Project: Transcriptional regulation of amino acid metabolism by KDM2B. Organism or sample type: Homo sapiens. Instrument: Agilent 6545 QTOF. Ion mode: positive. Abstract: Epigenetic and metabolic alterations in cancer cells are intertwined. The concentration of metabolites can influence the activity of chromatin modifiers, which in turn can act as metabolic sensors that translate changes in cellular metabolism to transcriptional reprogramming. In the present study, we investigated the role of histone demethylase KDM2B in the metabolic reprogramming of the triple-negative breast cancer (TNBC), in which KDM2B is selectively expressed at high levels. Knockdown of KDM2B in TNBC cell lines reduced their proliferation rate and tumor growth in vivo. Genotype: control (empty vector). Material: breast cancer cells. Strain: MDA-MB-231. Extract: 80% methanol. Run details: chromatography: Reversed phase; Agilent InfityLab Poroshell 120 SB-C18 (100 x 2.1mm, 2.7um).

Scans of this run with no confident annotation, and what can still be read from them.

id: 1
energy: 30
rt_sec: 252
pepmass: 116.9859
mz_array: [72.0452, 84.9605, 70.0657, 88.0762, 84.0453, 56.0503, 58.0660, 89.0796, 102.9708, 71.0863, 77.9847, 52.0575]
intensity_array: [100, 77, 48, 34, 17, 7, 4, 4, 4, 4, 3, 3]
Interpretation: Neutral losses: CH4O to 84.9605. No confident formula. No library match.

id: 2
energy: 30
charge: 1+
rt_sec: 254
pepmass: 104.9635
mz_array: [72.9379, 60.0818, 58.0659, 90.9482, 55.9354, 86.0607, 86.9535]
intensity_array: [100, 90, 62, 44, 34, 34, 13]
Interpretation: Reads as iron adduct ion (FeCH5O2+). Estimated probability 0.97.

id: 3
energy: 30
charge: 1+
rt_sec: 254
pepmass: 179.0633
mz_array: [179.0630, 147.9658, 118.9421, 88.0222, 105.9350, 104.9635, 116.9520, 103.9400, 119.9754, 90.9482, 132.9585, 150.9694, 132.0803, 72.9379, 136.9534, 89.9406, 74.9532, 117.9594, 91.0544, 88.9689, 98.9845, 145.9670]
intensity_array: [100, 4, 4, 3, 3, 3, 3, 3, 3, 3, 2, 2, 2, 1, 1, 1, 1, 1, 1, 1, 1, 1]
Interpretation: Likely inorganic or metal-containing ion. Estimated probability 0.80.

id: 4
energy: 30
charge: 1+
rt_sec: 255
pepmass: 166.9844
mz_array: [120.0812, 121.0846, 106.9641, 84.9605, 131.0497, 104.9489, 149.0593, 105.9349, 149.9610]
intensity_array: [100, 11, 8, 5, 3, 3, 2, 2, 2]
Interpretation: Likely inorganic or metal-containing ion. Estimated probability 0.80.

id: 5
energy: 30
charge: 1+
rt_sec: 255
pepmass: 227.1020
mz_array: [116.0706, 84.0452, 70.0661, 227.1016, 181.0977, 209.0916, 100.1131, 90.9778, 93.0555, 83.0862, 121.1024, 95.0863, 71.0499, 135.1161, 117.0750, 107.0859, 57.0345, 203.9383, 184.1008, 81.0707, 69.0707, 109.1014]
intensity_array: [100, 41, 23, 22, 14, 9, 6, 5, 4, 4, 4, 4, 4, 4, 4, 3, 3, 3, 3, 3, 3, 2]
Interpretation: Tentatively PyroGlu-Pro, O=C1CCC(C(=O)N2CCCC2C(=O)O)N1 or a related isomer (C10H14N2O4, [M+H]+). Class: Carboxylic acids and derivatives. Estimated probability 0.56.
Candidates, with the chance of each: PyroGlu-Pro, O=C1CCC(C(=O)N2CCCC2C(=O)O)N1 as [M+H]+ 0.56; Glu-Pro, NC(CCC(=O)O)C(=O)N1CCCC1C(=O)O as [M+H-H2O]+ 0.06; not listed 0.38
Fragment ions: m/z 70.0661 C4H8N+; m/z 84.0452 C4H6NO+; m/z 93.0555 C3H9O3+; m/z 116.0706 C5H10NO2+; m/z 181.0977 C9H13N2O2+; m/z 227.1016 C10H15N2O4+ (precursor)

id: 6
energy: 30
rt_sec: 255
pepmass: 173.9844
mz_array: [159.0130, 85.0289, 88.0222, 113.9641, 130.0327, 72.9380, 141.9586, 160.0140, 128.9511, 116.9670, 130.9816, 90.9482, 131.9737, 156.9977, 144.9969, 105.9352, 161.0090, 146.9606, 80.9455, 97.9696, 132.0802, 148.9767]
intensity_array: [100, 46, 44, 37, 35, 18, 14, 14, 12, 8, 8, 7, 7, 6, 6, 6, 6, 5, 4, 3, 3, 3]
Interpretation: Likely inorganic or metal-containing ion. Estimated probability 0.80.

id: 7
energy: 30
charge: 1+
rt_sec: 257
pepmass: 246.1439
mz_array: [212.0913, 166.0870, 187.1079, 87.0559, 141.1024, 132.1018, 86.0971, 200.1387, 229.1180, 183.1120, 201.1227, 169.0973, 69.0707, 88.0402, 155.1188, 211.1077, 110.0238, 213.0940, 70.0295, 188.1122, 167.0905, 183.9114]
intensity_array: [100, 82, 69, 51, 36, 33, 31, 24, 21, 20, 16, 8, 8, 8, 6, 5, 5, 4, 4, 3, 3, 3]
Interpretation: Ion C10H20N3O4+, likely [M+H]+ of C10H19N3O4; structure open. Class: Carboxylic acids and derivatives. Estimated probability 0.97.
Candidates for C10H19N3O4 [M+H]+, with the chance of each: Asparaginyl-Isoleucine, CCC(C)C(NC(=O)C(N)CC(N)=O)C(=O)O 0.18; Asn-Leu, CC(C)CC(NC(=O)C(N)CC(N)=O)C(=O)O 0.04; not listed 0.78
Fragment ions: m/z 69.0707 C5H9+; m/z 86.0971 C5H12N+; m/z 87.0559 C3H7N2O+; m/z 88.0402 C3H6NO2+; m/z 110.0238 C5H4NO2+; m/z 132.1018 C6H14NO2+; m/z 141.1024 C7H13N2O+; m/z 155.1188 C8H15N2O+; m/z 166.0870 C9H12NO2+; m/z 169.0973 C8H13N2O2+; m/z 187.1079 C8H15N2O3+; m/z 211.1077 C10H15N2O3+

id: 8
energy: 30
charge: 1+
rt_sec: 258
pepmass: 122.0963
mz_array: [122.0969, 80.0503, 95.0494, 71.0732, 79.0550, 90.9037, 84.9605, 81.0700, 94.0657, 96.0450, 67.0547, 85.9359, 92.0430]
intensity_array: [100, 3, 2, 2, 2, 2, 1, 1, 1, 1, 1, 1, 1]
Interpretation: Tentative composition C8H12N+. Estimated probability 0.77.
Fragment ions: m/z 67.0547 C5H7+; m/z 79.0550 C6H7+; m/z 80.0503 C5H6N+; m/z 81.0700 C6H9+; m/z 94.0657 C6H8N+; m/z 122.0969 C8H12N+ (precursor)

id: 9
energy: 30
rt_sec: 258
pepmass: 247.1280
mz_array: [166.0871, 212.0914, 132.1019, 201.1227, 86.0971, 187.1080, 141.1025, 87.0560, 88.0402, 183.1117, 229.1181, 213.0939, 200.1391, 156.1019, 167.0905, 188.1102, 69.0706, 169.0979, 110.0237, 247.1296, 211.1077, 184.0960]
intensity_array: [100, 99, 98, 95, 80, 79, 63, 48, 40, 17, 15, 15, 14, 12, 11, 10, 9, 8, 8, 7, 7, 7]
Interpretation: Tentatively aspartylleucine, CC(C)CC(NC(=O)C(N)CC(=O)O)C(=O)O or a related isomer (C10H18N2O5, [M+H]+). Class: Carboxylic acids and derivatives. Estimated probability 0.62.
Candidates for C10H18N2O5 [M+H]+, with the chance of each: aspartylleucine, CC(C)CC(NC(=O)C(N)CC(=O)O)C(=O)O 0.62; Asp-Ile, CCC(C)C(NC(=O)C(N)CC(=O)O)C(=O)O 0.11; not listed 0.27
Fragment ions: m/z 69.0706 C5H9+; m/z 86.0971 C5H12N+; m/z 87.0560 C3H7N2O+; m/z 88.0402 C3H6NO2+; m/z 110.0237 C5H4NO2+; m/z 132.1019 C6H14NO2+; m/z 141.1025 C7H13N2O+; m/z 156.1019 C8H14NO2+; m/z 166.0871 C9H12NO2+; m/z 169.0979 C8H13N2O2+; m/z 187.1080 C8H15N2O3+; m/z 211.1077 C10H15N2O3+; m/z 229.1181 C10H17N2O4+; m/z 247.1296 C10H19N2O5+ (precursor)

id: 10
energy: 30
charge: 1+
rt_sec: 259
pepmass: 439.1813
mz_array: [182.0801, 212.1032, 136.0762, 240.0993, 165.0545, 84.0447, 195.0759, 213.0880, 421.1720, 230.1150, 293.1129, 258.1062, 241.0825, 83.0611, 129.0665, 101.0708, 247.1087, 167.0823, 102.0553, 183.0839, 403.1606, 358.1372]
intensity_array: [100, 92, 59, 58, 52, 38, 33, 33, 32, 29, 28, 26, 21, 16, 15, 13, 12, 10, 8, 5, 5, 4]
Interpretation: Tentatively Gln-Glu-Tyr, NC(=O)CCC(N)C(=O)NC(CCC(=O)O)C(=O)NC(Cc1ccc(O)cc1)C(=O)O or a related isomer (C19H26N4O8, [M+H]+). Estimated probability 0.52.
Candidates for C19H26N4O8 [M+H]+, with the chance of each: Gln-Glu-Tyr, NC(=O)CCC(N)C(=O)NC(CCC(=O)O)C(=O)NC(Cc1ccc(O)cc1)C(=O)O 0.41; Glu-Gln-Tyr, NC(=O)CCC(NC(=O)C(N)CCC(=O)O)C(=O)NC(Cc1ccc(O)cc1)C(=O)O 0.15; not listed 0.44
Fragment ions: m/z 83.0611 C4H7N2+; m/z 84.0447 C4H6NO+; m/z 101.0708 C4H9N2O+; m/z 102.0553 C4H8NO2+; m/z 129.0665 C5H9N2O2+; m/z 136.0762 C8H10NO+; m/z 165.0545 C9H9O3+; m/z 167.0823 C8H11N2O2+; m/z 182.0801 C7H10N4O2+•; m/z 212.1032 C9H14N3O3+; m/z 213.0880 C9H13N2O4+; m/z 230.1150 C9H16N3O4+; m/z 240.0993 C10H14N3O4+; m/z 241.0825 C10H13N2O5+; m/z 247.1087 C13H15N2O3+; m/z 421.1720 C19H25N4O7+

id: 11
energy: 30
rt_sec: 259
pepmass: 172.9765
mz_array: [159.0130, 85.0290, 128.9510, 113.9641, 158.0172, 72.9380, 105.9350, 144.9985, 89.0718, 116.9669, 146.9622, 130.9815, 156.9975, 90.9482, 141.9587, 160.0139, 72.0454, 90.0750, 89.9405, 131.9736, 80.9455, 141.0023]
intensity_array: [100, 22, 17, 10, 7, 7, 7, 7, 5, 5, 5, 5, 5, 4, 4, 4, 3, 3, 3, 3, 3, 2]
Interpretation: Likely inorganic or metal-containing ion. Estimated probability 0.80.

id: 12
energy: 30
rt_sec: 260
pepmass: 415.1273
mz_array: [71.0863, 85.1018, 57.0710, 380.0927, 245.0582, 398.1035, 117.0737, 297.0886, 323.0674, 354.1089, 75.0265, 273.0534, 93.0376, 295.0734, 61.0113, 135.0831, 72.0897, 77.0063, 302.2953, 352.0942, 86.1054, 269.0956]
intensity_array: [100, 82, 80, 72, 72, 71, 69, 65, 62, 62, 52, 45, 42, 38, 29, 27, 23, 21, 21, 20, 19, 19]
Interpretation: Neutral losses: NH3 to 398.1035, H2O + NH3 to 380.0927. Fragments with one fitting formula: 85.1018 C6H13+. No confident formula. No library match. The spectrum may be mixed.

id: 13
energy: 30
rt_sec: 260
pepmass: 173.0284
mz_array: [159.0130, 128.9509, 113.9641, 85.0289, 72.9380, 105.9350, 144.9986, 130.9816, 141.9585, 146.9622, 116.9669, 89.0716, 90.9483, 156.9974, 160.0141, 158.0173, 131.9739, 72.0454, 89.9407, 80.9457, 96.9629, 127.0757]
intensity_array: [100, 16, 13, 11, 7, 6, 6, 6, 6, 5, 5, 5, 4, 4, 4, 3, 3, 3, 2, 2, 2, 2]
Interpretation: Likely inorganic or metal-containing ion. Estimated probability 0.80.

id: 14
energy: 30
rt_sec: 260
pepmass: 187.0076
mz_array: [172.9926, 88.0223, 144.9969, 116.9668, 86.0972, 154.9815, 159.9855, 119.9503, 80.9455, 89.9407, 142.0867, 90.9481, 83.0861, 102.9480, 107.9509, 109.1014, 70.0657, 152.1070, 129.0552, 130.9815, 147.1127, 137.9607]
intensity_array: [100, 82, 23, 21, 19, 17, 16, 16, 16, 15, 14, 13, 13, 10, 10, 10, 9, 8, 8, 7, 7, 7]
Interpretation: No confident formula. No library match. The spectrum may be mixed.

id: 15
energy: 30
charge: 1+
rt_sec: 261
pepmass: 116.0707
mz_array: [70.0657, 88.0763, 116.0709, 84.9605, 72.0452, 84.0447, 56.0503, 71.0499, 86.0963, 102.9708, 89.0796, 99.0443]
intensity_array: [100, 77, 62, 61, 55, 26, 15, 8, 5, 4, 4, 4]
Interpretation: Ion C5H10NO2+, likely [M+H]+ of C5H9NO2; structure open. Estimated probability 0.77.
Fragment ions: m/z 56.0503 C3H6N+; m/z 70.0657 C4H8N+; m/z 71.0499 C4H7O+; m/z 72.0452 C3H6NO+; m/z 84.0447 C4H6NO+; m/z 88.0763 C4H10NO+; m/z 116.0709 C5H10NO2+ (precursor)

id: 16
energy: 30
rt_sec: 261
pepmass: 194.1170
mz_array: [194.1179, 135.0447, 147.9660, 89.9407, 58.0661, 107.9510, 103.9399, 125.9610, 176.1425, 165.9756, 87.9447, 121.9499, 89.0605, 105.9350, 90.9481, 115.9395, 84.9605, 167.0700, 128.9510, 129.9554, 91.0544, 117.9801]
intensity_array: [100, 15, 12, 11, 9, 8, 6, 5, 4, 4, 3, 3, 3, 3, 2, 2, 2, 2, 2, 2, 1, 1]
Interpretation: Tentative composition C11H16NO2+.

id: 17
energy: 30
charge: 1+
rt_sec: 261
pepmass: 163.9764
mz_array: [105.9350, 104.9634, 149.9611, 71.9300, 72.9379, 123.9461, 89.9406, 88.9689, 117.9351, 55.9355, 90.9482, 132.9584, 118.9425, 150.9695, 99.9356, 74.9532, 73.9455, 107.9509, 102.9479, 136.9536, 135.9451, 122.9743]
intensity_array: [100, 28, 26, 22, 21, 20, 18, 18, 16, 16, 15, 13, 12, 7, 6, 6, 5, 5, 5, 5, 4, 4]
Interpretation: Likely inorganic or metal-containing ion. Estimated probability 0.80.

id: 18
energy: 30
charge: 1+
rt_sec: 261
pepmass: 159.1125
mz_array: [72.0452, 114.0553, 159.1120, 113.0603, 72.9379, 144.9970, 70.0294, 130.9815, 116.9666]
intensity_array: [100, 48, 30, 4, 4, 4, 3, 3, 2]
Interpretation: Tentatively N,N-dimethylmorpholine-4-carboxamide, CN(C)C(=O)N1CCOCC1 or a related isomer (C7H14N2O2, [M+H]+). Estimated probability 0.51.
Candidates for C7H14N2O2 [M+H]+, with the chance of each: N,N-dimethylmorpholine-4-carboxamide, CN(C)C(=O)N1CCOCC1 0.40; not listed 0.60
Fragment ions: m/z 72.0452 C3H6NO+; m/z 113.0603 C6H9O2+; m/z 114.0553 C5H8NO2+; m/z 159.1120 C7H15N2O2+ (precursor)

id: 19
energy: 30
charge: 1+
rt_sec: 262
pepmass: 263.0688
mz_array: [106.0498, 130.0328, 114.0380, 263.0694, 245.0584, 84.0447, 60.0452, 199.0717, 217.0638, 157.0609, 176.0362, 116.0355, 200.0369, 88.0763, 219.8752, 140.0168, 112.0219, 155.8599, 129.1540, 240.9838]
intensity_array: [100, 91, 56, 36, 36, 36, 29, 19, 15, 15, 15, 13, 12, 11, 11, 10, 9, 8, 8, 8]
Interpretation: Ion C9H15N2O5S+, likely [M+H]+ of C9H14N2O5S; structure open. Class: Carboxylic acids and derivatives. Estimated probability 0.77.
Fragment ions: m/z 60.0452 C2H6NO+; m/z 84.0447 C4H6NO+; m/z 88.0763 C4H10NO+; m/z 106.0498 C3H8NO3+; m/z 112.0219 C5H6NS+; m/z 114.0380 C5H8NS+; m/z 116.0355 C4H6NO3+; m/z 130.0328 C5H8NOS+; m/z 140.0168 C6H6NOS+; m/z 157.0609 C6H9N2O3+; m/z 199.0717 C8H11N2O4+; m/z 263.0694 C9H15N2O5S+ (precursor)

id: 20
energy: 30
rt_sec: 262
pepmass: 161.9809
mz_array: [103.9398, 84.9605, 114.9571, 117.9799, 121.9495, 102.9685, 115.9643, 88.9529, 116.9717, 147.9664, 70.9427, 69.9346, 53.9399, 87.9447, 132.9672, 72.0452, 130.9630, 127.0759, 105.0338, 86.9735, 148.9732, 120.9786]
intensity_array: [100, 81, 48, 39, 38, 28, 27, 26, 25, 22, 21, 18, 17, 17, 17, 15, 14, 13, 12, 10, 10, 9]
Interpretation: Likely inorganic or metal-containing ion. Estimated probability 0.80.

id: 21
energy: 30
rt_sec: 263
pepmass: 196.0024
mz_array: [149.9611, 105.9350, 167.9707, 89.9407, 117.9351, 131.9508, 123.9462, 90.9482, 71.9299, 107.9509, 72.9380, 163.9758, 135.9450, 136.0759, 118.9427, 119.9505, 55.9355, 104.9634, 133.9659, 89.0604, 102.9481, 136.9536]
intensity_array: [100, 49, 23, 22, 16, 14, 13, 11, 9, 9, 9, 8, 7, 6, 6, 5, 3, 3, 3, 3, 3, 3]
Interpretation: Likely inorganic or metal-containing ion. Estimated probability 0.80.

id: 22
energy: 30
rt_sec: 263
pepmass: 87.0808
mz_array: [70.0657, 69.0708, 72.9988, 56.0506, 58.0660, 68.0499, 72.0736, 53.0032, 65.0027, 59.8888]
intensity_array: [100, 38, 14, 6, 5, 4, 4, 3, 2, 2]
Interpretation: Neutral losses: H2O to 69.0708. No confident formula. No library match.
